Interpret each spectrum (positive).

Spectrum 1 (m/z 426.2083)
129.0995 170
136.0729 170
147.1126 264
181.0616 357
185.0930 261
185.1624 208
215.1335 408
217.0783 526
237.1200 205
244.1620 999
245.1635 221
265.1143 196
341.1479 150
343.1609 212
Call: Formula: undetermined. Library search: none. Retention time: 2.9 min.

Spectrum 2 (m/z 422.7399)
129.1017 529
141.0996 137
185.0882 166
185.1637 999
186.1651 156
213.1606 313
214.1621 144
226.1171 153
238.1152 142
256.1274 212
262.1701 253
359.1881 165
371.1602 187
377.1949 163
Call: Formula: undetermined. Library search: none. Retention time: 2.9 min.

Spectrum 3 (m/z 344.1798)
86.0960 95 C5H12N+
102.0582 110
116.0699 356 C5H10NO2+
129.1009 159 C6H13N2O+
141.1013 259 C7H13N2O+
156.1027 145
169.0964 147 C8H13N2O2+ loss of C7H13NO4
183.1137 124
186.1220 192 C8H16N3O2+ loss of C7H10O4
199.1757 122
200.1368 309 C9H18N3O2+ loss of C6H8O4
201.1214 999 C9H17N2O3+ loss of C6H9NO3
229.1568 400
342.2411 349
Call: Best ion formula, uncertain: C15H26N3O6+. Retention time: 3.0 min.
Possible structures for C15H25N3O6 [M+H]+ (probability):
- Asp-Ile-Pro, CCC(C)C(NC(=O)C(N)CC(=O)O)C(=O)N1CCCC1C(=O)O (12%)
- Asp-Leu-Pro, CC(C)CC(NC(=O)C(N)CC(=O)O)C(=O)N1CCCC1C(=O)O (12%)
- Leu-Asp-Pro, CC(C)CC(N)C(=O)NC(CC(=O)O)C(=O)N1CCCC1C(=O)O (7%)
- not listed (69%)

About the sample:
Listed for the study as a whole: Homo sapiens, Bacteria
MS platform: Orbitrap Fusion
Preparation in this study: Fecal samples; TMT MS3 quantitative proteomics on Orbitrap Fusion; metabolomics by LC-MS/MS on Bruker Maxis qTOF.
Study: UC Severity Multiomics MSV000082094
